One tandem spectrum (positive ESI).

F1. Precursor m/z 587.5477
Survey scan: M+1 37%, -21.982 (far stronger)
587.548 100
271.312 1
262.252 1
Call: Composition C36H72N2NaO2+; not identified further. This ion alone may not settle the call. Retention time: 21.1 min. Collision energy 27.5.

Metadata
Instrument: Thermo Q Exactive Orbitrap
Method: positive mode
Run type: pooled QC
Sample metadata: chromatography: Reversed phase; Imtakt Cadenza CD-C18 (150 x 2.1mm, 3um); sample source: Heart; genotype: WT; material: Heart
Project: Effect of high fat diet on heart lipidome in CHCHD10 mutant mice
